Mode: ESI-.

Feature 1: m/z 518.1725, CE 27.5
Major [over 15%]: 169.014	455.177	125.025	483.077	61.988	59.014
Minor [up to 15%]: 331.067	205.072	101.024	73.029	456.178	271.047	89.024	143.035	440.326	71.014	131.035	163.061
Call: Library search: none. No confident formula. By mass alone: 143.035 C6H7O4-, 131.035 C5H7O4-, 125.025 C6H5O3-, 101.024 C4H5O3-, 89.024 C3H5O3-, 73.029 C3H5O2-, 71.014 C3H3O2-, 59.014 C2H3O2-.

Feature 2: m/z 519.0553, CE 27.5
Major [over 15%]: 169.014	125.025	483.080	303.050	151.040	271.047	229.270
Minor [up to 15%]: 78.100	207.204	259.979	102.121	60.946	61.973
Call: [M+Cl]- of C20H20O14; a weak lead is O=C(OCC1OC(OC(=O)c2cc(O)c(O)c(O)c2)C(O)C(O)C1O)c1cc(O)c(O)c(O)c1 or something close to it. Confidence 0.60.
Ranked candidates for C20H20O14 [M+Cl]-: O=C(OCC1OC(OC(=O)c2cc(O)c(O)c(O)c2)C(O)C(O)C1O)c1cc(O)c(O)c(O)c1, p=39%; Hamamelitannin, O=C(OCC1OC(O)C(O)(COC(=O)c2cc(O)c(O)c(O)c2)C1O)c1cc(O)c(O)c(O)c1, p=9%; O=C(OC1C(O)OC(CO)C(O)C1OC(=O)c1cc(O)c(O)c(O)c1)c1cc(O)c(O)c(O)c1, p=4%; none of these, p=48%
Peak assignments: 125.025 C6H5O3-; 151.040 C8H7O3-; 169.014 C7H5O5-; 271.047 C11H11O8-

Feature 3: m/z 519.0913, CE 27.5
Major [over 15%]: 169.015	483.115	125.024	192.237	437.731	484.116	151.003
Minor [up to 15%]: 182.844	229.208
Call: Tentative composition C21H24ClO13-. Confidence 0.74.
Peak assignments: 125.024 C6H5O3-; 169.015 C7H5O5-; 483.115 C21H23O13- (loss of HCl)

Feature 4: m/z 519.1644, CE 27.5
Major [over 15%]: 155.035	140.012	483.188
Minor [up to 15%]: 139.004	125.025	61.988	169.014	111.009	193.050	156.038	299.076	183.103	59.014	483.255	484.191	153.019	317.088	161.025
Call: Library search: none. No confident formula. Mass differences fit HCl to 483.188. By mass alone: 155.035 C7H7O4-.

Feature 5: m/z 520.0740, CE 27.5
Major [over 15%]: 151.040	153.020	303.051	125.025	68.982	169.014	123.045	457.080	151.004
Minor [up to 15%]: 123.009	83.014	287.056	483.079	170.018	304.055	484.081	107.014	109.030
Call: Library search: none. Candidate ion formulas, none certain: C14H24N3O14P2- 0.71. Assuming C14H24N3O14P2-: peaks explained: 303.051 C7H17N2O7P2-, 169.014 C7H5O5-, 153.020 C7H5O4-, 151.040 C8H7O3-, 125.025 C6H5O3-, 123.045 C7H7O2-, 109.030 C6H5O2-, 83.014 C4H3O2-.

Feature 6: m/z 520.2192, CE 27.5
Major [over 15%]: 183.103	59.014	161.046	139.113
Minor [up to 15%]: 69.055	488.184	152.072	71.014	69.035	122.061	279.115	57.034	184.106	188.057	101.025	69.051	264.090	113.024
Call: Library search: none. No confident formula. By mass alone: 161.046 C6H9O5-, 152.072 C8H10NO2-, 139.113 C9H15O-, 122.061 C7H8NO-, 71.014 C3H3O2-, 69.035 C4H5O-, 59.014 C2H3O2-.

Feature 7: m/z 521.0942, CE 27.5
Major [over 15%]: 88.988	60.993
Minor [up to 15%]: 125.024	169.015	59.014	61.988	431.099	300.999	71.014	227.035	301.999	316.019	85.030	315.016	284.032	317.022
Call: Tentative composition C23H21O14-. Confidence 0.52.
Peak assignments: 60.993 CHO3-; 88.988 C2HO4-

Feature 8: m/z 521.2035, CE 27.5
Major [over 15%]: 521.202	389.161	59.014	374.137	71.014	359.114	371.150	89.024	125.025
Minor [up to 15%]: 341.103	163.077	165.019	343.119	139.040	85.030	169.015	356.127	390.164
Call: [M-H]- of C26H34O11; a weak lead is COc1cc2c(cc1O)C(c1cc(OC)c(O)c(OC)c1)C(COC1OCC(O)C(O)C1O)C(CO)C2 or something close to it. Likely class: Lignan glycosides. Confidence 0.50.
Peak assignments: 59.014 C2H3O2-; 71.014 C3H3O2-; 85.030 C4H5O2-; 89.024 C3H5O3-; 125.025 C6H5O3-; 139.040 C7H7O3-; 163.077 C10H11O2-; 165.019 C8H5O4-; 169.015 C7H5O5-; 341.103 C19H17O6-; 343.119 C19H19O6-; 359.114 C19H19O7-; 371.150 C21H23O6-; 374.137 C20H22O7-•; 389.161 C21H25O7-; 521.202 C26H33O11- (precursor)

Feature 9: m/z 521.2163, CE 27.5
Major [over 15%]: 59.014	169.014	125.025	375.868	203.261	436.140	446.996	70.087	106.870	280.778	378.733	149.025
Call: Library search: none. No confident formula. By mass alone: 125.025 C6H5O3-, 59.014 C2H3O2-.

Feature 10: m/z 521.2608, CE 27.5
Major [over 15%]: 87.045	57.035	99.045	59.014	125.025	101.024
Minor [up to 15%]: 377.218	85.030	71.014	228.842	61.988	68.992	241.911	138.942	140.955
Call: Tentative composition C24H41O12-. The call may need more than this one scan. Confidence 0.67.
Peak assignments: 57.035 C3H5O-; 59.014 C2H3O2-; 85.030 C4H5O2-; 87.045 C4H7O2-; 99.045 C5H7O2-; 101.024 C4H5O3-; 125.025 C6H5O3-; 377.218 C18H33O8-

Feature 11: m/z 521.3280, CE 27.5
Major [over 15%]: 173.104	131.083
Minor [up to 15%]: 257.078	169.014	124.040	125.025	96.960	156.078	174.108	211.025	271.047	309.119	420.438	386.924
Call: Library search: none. No confident formula. By mass alone: 173.104 C6H13N4O2-, 131.083 C5H11N2O2-, 124.040 C6H6NO2-.

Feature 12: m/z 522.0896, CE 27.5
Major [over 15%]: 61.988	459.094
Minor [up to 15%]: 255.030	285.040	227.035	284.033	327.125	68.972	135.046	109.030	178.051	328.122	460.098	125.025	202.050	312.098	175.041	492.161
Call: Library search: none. Candidate ion formulas, none certain: C14H26N3O14P2- 0.38; C26H21ClN3O5S- 0.15.

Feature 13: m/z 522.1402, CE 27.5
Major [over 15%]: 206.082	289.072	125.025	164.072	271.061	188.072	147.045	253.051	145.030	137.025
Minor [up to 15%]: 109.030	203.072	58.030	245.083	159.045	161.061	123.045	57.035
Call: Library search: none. Candidate ion formulas, none certain: C27H24NO10- 0.70; C19H28N3O12S- 0.14. The first would be C27H25NO10 as [M-H]-. Assuming C27H24NO10-: assigned ions: 289.072 C15H13O6-, 271.061 C15H11O5-, 253.051 C15H9O4-, 245.083 C14H13O4-, 206.082 C11H12NO3-, 203.072 C12H11O3-, 188.072 C11H10NO2-, 164.072 C9H10NO2-, 161.061 C10H9O2-, 159.045 C10H7O2-, 147.045 C9H7O2-, 145.030 C9H5O2-, 137.025 C7H5O3-, 125.025 C6H5O3-, 123.045 C7H7O2-, 109.030 C6H5O2-, 58.030 C2H4NO-, 57.035 C3H5O-.

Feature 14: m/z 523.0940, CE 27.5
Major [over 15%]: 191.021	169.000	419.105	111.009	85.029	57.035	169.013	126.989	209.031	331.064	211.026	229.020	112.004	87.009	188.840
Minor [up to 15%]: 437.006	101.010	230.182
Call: Tentative composition C19H23O17-. Confidence 0.84.
Peak assignments: 57.035 C3H5O-; 85.029 C4H5O2-; 87.009 C3H3O3-; 111.009 C5H3O3-; 126.989 CH3O7-; 169.000 C3H5O8-; 191.021 C6H7O7-; 209.031 C6H9O8-; 211.026 C9H7O6-; 229.020 C5H9O10-

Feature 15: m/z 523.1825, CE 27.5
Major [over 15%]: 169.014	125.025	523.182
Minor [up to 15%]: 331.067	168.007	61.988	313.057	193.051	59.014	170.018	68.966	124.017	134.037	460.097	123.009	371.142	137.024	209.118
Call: C25H31O12-; most likely C25H32O12 as [M-H]-. No structure assigned. Confidence 0.86.
Peak assignments: 59.014 C2H3O2-; 125.025 C6H5O3-; 169.014 C7H5O5-; 193.051 C10H9O4-; 313.057 C13H13O9-; 331.067 C13H15O10-; 523.182 C25H31O12- (precursor)

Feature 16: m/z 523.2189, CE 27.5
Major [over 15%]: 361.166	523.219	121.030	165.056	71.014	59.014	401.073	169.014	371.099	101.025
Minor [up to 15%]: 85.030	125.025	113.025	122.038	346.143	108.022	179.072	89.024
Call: [M-H]- of C26H36O11; a weak lead is Secoisolariciresinol monoglucoside, COc1cc(CC(CO)C(COC2OC(CO)C(O)C(O)C2O)Cc2ccc(O)c(OC)c2)ccc1O or something close to it. Likely class: Lignan glycosides. Confidence 0.54.
Ranked candidates for C26H36O11 [M-H]-: Secoisolariciresinol monoglucoside, COc1cc(CC(CO)C(COC2OC(CO)C(O)C(O)C2O)Cc2ccc(O)c(OC)c2)ccc1O, p=54%; none of these, p=46%
Peak assignments: 59.014 C2H3O2-; 71.014 C3H3O2-; 85.030 C4H5O2-; 89.024 C3H5O3-; 101.025 C4H5O3-; 113.025 C5H5O3-; 121.030 C7H5O2-; 122.038 C7H6O2-•; 125.025 C6H5O3-; 165.056 C9H9O3-; 169.014 C7H5O5-; 179.072 C10H11O3-; 361.166 C20H25O6-; 371.099 C16H19O10-; 523.219 C26H35O11- (precursor)

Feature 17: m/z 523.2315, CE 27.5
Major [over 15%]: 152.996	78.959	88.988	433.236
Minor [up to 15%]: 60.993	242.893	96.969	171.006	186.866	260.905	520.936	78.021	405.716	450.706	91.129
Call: Tentative composition C23H40O11P-. Confidence 0.58.
Peak assignments: 60.993 CHO3-; 78.959 O3P-; 88.988 C2HO4-; 96.969 H2O4P-; 152.996 C3H6O5P-; 171.006 C3H8O6P-; 433.236 C21H38O7P- (loss of C2H2O4)

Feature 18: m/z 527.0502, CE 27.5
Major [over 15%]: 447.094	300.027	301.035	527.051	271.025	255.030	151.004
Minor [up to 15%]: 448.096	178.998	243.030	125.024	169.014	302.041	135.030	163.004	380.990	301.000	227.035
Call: C21H19O14S-; most likely C21H20O14S as [M-H]-. No structure assigned. Confidence 0.99.
Ranked candidates for C21H20O14S [M-H]-: CC1OC(Oc2c(-c3ccc(O)c(OS(=O)(=O)O)c3)oc3cc(O)cc(O)c3c2=O)C(O)C(O)C1O, p=13%; none of these, p=87%
Peak assignments: 125.024 C6H5O3-; 135.030 C4H7O5-; 169.014 C7H5O5-; 243.030 C13H7O5-; 300.027 C15H8O7-•; 301.035 C15H9O7-; 447.094 C21H19O11- (loss of SO3); 527.051 C21H19O14S- (precursor)

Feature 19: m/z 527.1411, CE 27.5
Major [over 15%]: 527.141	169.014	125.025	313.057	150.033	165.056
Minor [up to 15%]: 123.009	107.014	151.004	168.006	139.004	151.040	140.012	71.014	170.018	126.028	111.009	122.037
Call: [M-H]- of C23H28O14; a weak lead is COc1cc(C(O)C(CO)OC2OC(COC(=O)c3cc(O)c(O)c(O)c3)C(O)C(O)C2O)ccc1O or something close to it. Confidence 0.51.
Peak assignments: 125.025 C6H5O3-; 150.033 C8H6O3-•; 151.040 C8H7O3-; 165.056 C9H9O3-; 169.014 C7H5O5-; 313.057 C13H13O9-; 527.141 C23H27O14- (precursor)

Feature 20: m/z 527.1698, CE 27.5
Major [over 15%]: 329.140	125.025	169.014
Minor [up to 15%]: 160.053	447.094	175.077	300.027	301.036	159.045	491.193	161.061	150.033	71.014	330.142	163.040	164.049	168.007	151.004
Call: Tentative composition C25H32ClO10-. Confidence 0.83.
Peak assignments: 71.014 C3H3O2-; 125.025 C6H5O3-; 159.045 C10H7O2-; 160.053 C10H8O2-•; 161.061 C10H9O2-; 163.040 C9H7O3-; 169.014 C7H5O5-; 175.077 C11H11O2-; 329.140 C19H21O5-; 491.193 C25H31O10- (loss of HCl)

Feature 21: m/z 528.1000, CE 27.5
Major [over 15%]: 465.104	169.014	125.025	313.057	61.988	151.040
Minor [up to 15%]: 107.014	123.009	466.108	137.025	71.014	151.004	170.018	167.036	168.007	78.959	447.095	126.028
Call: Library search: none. Candidate ion formulas, none certain: C25H23ClN3O6S- 0.10. By mass alone: 125.025 C6H5O3-, 71.014 C3H3O2-.

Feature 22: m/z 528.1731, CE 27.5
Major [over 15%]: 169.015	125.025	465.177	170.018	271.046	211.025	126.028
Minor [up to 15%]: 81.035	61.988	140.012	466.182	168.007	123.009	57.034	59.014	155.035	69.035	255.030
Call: Tentative composition C23H30NO13-. Confidence 0.59.
Peak assignments: 81.035 C5H5O-; 125.025 C6H5O3-; 169.015 C7H5O5-; 211.025 C9H7O6-; 271.046 C11H11O8-

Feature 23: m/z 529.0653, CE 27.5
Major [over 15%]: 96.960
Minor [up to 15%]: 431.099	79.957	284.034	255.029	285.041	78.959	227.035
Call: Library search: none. Candidate ion formulas, none certain: C21H21O14S- 0.68. The first would be C21H22O14S as [M-H]-. Assuming C21H21O14S-: assigned ions: 431.099 C21H19O10-, 96.960 HO4S-.

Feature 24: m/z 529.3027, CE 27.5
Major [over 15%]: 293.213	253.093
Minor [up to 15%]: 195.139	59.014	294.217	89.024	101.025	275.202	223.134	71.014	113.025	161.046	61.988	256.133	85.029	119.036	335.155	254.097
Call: A weak lead: MGMG 18:3;O, C27H46O10, [M-H]-. Confidence 0.59.
Peak assignments: 59.014 C2H3O2-; 71.014 C3H3O2-; 89.024 C3H5O3-; 101.025 C4H5O3-; 195.139 C12H19O2-; 223.134 C13H19O3-; 253.093 C9H17O8-; 275.202 C18H27O2-; 293.213 C18H29O3-

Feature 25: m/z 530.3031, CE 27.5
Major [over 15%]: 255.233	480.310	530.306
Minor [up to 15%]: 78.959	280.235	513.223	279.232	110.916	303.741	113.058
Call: Likely the lipid LPC 16:0 (C24H50NO7P, [M+Cl]-). Confidence 0.81.
Peak assignments: 255.233 C16H31O2-; 530.306 C24H50ClNO7P- (precursor)

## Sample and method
Source given for the study: Persicaria chinensis
MS platform: Q Exactive
Dataset: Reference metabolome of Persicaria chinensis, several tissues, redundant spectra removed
